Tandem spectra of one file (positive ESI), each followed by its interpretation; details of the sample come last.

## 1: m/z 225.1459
	70.0653, 42 = C4H8N+ (C5H9N5O lost)
	72.0809, 16 = C4H10N+ (C5H7N5O lost)
	74.0714, 7
	84.0808, 64 = C5H10N+ (C4H7N5O lost)
	87.0439, 9
	95.0602, 7 = C5H7N2+ (C4H10N4O lost)
	96.0443, 19 = C5H6NO+ (C4H11N5 lost)
	96.0805, 6 = C6H10N+ (C3H7N5O lost)
	103.0388, 7
	109.0759, 14 = C6H9N2+ (C3H8N4O lost)
	110.0712, 40 = C5H8N3+ (C4H9N3O lost)
	112.0505, 9 = C4H6N3O+ (C5H11N3 lost)
	112.0867, 30 = C5H10N3+ (C4H7N3O lost)
	114.0661, 22 = C4H8N3O+ (C5H9N3 lost)
	118.0863, 7
	124.0868, 13 = C6H10N3+ (C3H7N3O lost)
	125.0708, 10 = C6H9N2O+ (C3H8N4 lost)
	130.0862, 30
	137.0457, 11 = C5H5N4O+ (C4H12N2 lost)
	138.0661, 6 = C6H8N3O+ (C3H9N3 lost)
	151.0738, 11 = C7H9N3O+•
	156.0767, 28
	162.0547, 22
	163.0586, 8
	163.0966, 7 = C8H11N4+ (CH6N2O lost)
	165.1135, 40 = C8H13N4+ (CH4N2O lost)
	166.0973, 99 = C8H12N3O+ (CH5N3 lost)
	170.0924, 8
	180.1143, 11
	191.0920, 16
	201.0355, 7
	202.0378, 6
	206.0927, 6
	208.1197, 68 = C9H14N5O+ (NH3 lost)
	209.1283, 45
	225.1456, 100 = C9H17N6O+ precursor
Annotation: Tentative composition C9H17N6O+. Confidence 0.54. Eluted at 0.4 min.
Candidates for C9H16N6O [M+H]+, with the chance of each: CC1NC(=N)N2CCC(O)C23NC(=N)NC13 10% | 12,12-Dideoxydecarbamoylsaxitoxin, N=C1NC2C(CO)NC(=N)N3CCCC23N1 5% | other 85%

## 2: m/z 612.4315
	55.0546, 3
	57.0703, 8 = C4H9+
	59.0495, 7 = C3H7O+
	67.0545, 8 = C5H7+
	69.0701, 4
	71.0857, 8 = C5H11+
	73.0287, 5 = C3H5O2+
	79.0543, 3
	81.0700, 10 = C6H9+
	83.0854, 4 = C6H11+
	85.1012, 5 = C6H13+
	87.0440, 31 = C4H7O2+
	89.0597, 40 = C4H9O2+
	93.0697, 5 = C7H9+
	95.0854, 8 = C7H11+
	97.1010, 3
	107.0854, 4 = C8H11+
	109.1012, 7 = C8H13+
	113.0597, 2
	119.0853, 3
	121.1014, 5 = C9H13+
	131.0703, 13 = C6H11O3+
	133.0858, 22
	135.1167, 3
	171.1379, 6 = C10H19O2+
	175.0965, 7 = C8H15O4+
	177.1122, 6 = C8H17O4+
	199.1326, 16 = C11H19O3+
	215.1280, 4
	227.2010, 11 = C14H27O2+
	255.2315, 68 = C16H31O2+
	256.2353, 3
	269.2470, 100 = C17H33O2+
	270.2497, 6
	313.2888, 3
	447.3473, 4
Annotation: Tentative composition C30H62NO11+. This ion alone may not settle the call. Confidence 0.69. Eluted at 7.5 min.

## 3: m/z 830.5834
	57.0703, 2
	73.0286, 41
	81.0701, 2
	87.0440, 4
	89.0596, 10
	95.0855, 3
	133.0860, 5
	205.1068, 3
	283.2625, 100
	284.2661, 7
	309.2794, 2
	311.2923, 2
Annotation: By mass alone: 89.0596 C4H9O2+, 73.0286 C3H5O2+. Eluted at 8.2 min.

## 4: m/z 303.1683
	79.0533, 4 = C6H7+
	84.0798, 2
	86.0954, 9 = C5H12N+
	107.0854, 7 = C8H11+ (C9H12N2O3 lost)
	112.0755, 12 = C6H10NO+ (C11H13NO2 lost)
	123.0438, 15 = C7H7O2+ (C10H16N2O lost)
	124.0756, 5 = C7H10NO+ (C10H13NO2 lost)
	138.0912, 3
	148.0755, 6 = C9H10NO+ (C8H13NO2 lost)
	166.0861, 15 = C9H12NO2+ (C8H11NO lost)
	179.1302, 6
	180.1018, 4 = C10H14NO2+ (C7H9NO lost)
	180.1368, 2
	189.0910, 2
	215.1168, 3
	226.1227, 3
	228.1252, 3
	230.1409, 5
	243.1488, 97 = C15H19N2O+ (C2H4O2 lost)
	244.1523, 7
	257.1641, 2
	267.1484, 3
	285.1588, 5 = C17H21N2O2+ (H2O lost)
	287.1379, 2
	303.1698, 100 = C17H23N2O3+ precursor
Annotation: Tentatively CCC1=C(C)C(=O)NC1=Cc1[nH]c(C)c(CCC(=O)O)c1C or a related isomer (C17H22N2O3, [M+H]+). Class: Tetrapyrroles and derivatives. Confidence 0.51. Eluted at 4.5 min.
Candidates for C17H22N2O3 [M+H]+, with the chance of each: CCC1=C(C)C(=O)NC1=Cc1[nH]c(C)c(CCC(=O)O)c1C 29% | CCC1=C(CC)C(=Cc2[nH]cc(CCC(=O)O)c2C)NC1=O 5% | CCC1=C(C)C(=O)NC1=Cc1cc(C)c(CCCC(=O)O)[nH]1 4% | other 62%

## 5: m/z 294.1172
	81.0335, 2
	84.0444, 9 = C4H6NO+
	85.0284, 2
	86.0964, 17 = C5H12N+
	88.0392, 6 = C3H6NO2+
	96.0442, 5 = C5H6NO+ (C6H14O7 lost)
	97.0283, 4
	98.0599, 6 = C5H8NO+ (C6H12O7 lost)
	98.0962, 2
	109.0282, 2
	126.0548, 29 = C6H8NO2+ (C5H12O6 lost)
	127.0388, 4 = C6H7O3+ (C5H13NO5 lost)
	132.1017, 13 = C6H14NO2+ (C5H6O6 lost)
	138.0548, 100 = C7H8NO2+ (C4H12O6 lost)
	139.0583, 3
	144.0653, 20 = C6H10NO3+ (C5H10O5 lost)
	144.1017, 5 = C7H14NO2+ (C4H6O6 lost)
	164.1068, 3
	168.0653, 20 = C8H10NO3+ (C3H10O5 lost)
	186.0758, 15 = C8H12NO4+ (C3H8O4 lost)
	210.1122, 8
	212.1278, 4
	230.1384, 24
	248.1488, 5
	258.1330, 20
	276.1076, 6 = C11H18NO7+ (H2O lost)
	276.1432, 33
Annotation: Tentatively N-Acetylmuramic Acid, CC(=O)NC1C(O)OC(CO)C(O)C1OC(C)C(=O)O (C11H19NO8, [M+H]+). Class: Organooxygen compounds. Confidence 0.61. Eluted at 0.4 min.
Candidates for C11H19NO8 [M+H]+, with the chance of each: N-Acetylmuramic Acid, CC(=O)NC1C(O)OC(CO)C(O)C1OC(C)C(=O)O 68% | other 32%

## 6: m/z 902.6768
	87.0442, 3
	89.0596, 25 = C4H9O2+
	133.0858, 16
	177.1119, 4
	339.3255, 100 = C22H43O2+
	340.3289, 8
Annotation: Tentatively CCCCCCCCCCCCCCCCCCCC(=O)OCCOCCOCCOCCOCCOCCOCCOCCOCCOCCOCCOCCOCCO or a related isomer (C46H92O15, [M+NH4]+). Confidence 0.68. Eluted at 9.0 min.
Candidates for C46H92O15 [M+NH4]+, with the chance of each: CCCCCCCCCCCCCCCCCCCC(=O)OCCOCCOCCOCCOCCOCCOCCOCCOCCOCCOCCOCCOCCO 68% | other 32%

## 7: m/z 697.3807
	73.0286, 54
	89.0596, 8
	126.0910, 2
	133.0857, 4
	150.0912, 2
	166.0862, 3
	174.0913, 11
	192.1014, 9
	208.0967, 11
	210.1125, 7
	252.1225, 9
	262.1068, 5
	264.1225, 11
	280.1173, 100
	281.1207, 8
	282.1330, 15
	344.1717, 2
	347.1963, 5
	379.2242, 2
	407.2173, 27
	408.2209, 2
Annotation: By mass alone: 89.0596 C4H9O2+, 73.0286 C3H5O2+. Eluted at 4.4 min.

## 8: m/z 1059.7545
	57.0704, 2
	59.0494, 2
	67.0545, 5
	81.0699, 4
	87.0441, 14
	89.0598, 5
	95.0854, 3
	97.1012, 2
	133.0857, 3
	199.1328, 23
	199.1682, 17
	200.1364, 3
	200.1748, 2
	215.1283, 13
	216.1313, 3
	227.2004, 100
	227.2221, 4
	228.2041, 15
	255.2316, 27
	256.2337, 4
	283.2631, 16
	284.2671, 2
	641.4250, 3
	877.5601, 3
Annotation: By mass alone: 87.0441 C4H7O2+, 67.0545 C5H7+. Eluted at 9.4 min.

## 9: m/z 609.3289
	58.0417, 5
	67.0157, 4
	71.0494, 5 = C4H7O+
	73.0286, 27 = C3H5O2+
	73.0650, 7 = C4H9O+
	80.0545, 11
	87.0440, 23 = C4H7O2+
	89.0596, 100
	90.0630, 5
	102.0675, 17
	107.0856, 4
	113.0596, 4
	117.0908, 4 = C6H13O2+
	124.0806, 9
	126.0913, 4 = C7H12NO+
	131.0702, 4 = C6H11O3+
	133.0857, 48
	144.0767, 4 = C5H10N3O2+
	146.0938, 5
	166.0889, 5
	168.1067, 4
	171.1375, 5 = C10H19O2+
	177.1120, 19
	180.1017, 99 = C10H14NO2+
	181.1051, 4
	188.1028, 5 = C7H14N3O3+
	210.1157, 4
	221.1383, 5
	245.1277, 9 = C14H17N2O2+
	283.1749, 3
	287.1384, 33 = C16H19N2O3+
	301.1538, 22 = C17H21N2O3+
	302.1570, 7
	305.1489, 46 = C16H21N2O4+
	305.1842, 3
	447.3452, 5
Annotation: C33H45N4O7+; most likely C33H44N4O7 as [M+H]+. No structure assigned. Class: Tetrapyrroles and derivatives. Confidence 0.89. Eluted at 4.6 min.
Candidates for C33H44N4O7 [M+H]+, with the chance of each: CCC1=C(C)C(Cc2[nH]c(Cc3[nH]c(CC4NC(=O)C(C)=C4CCO)c(C)c3CCC(=O)O)c(CCC(=O)O)c2C)NC1=O 18% | CCC1=C(C)C(Cc2[nH]c(Cc3[nH]c(C=C4NC(=O)C(C)C4CC)c(C)c3CCC(=O)O)c(CCC(=O)O)c2CO)NC1=O 4% | other 78%

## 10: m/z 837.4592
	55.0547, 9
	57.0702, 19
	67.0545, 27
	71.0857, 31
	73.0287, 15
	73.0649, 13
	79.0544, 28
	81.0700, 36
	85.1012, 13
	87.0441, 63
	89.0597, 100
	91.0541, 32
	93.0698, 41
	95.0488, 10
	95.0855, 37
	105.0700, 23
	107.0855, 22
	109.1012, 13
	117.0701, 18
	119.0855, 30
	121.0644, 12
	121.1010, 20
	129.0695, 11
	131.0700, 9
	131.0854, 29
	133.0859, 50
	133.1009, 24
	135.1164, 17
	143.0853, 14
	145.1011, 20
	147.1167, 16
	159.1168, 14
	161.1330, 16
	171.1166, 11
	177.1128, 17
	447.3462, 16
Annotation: By mass alone: 171.1166 C13H15+, 161.1330 C12H17+, 159.1168 C12H15+, 147.1167 C11H15+, 145.1011 C11H13+, 143.0853 C11H11+, 135.1164 C10H15+, 131.0854 C10H11+, 131.0700 C6H11O3+, 129.0695 C10H9+, 121.1010 C9H13+, 119.0855 C9H11+, 117.0701 C9H9+, 109.1012 C8H13+, 107.0855 C8H11+, 105.0700 C8H9+, 95.0855 C7H11+, 95.0488 C6H7O+, 93.0698 C7H9+, 91.0541 C7H7+, 89.0597 C4H9O2+, 87.0441 C4H7O2+, 85.1012 C6H13+, 81.0700 C6H9+, 79.0544 C6H7+, 73.0649 C4H9O+, 73.0287 C3H5O2+, 71.0857 C5H11+, 67.0545 C5H7+, 57.0702 C4H9+, 55.0547 C4H7+. Often a marker: 91.0541 (benzyl or tropylium), 89.0597 (polyethylene glycol unit); isomers are possible. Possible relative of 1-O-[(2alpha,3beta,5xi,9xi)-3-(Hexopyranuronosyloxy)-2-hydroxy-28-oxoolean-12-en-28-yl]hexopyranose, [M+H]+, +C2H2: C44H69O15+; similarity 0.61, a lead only. Eluted at 7.5 min.

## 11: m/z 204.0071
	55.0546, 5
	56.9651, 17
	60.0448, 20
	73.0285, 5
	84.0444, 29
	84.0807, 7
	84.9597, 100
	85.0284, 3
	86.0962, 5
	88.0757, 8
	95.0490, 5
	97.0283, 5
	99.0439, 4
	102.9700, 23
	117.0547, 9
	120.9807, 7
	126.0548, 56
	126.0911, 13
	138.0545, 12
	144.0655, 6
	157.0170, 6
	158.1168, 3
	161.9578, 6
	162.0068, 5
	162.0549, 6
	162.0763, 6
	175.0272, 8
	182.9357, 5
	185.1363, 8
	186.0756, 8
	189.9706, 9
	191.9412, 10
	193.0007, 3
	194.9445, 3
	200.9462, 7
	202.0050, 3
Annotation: By mass alone: 84.0444 C4H6NO+, 60.0448 C2H6NO+, 55.0546 C4H7+. Often a marker: 84.0444 (glutamate or glutamine fragment); isomers are possible. Eluted at 1.5 min.

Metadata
Source: Homo sapiens
Instrument: Q Exactive
Study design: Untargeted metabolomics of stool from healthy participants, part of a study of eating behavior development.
Sample: clinical group: healthy; method: C18 RP-UHPLC, Q Exactive, positive mode; extract: ethanol-water (9:1); material: stool
Title: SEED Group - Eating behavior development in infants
Tags: Metabolomics
Repository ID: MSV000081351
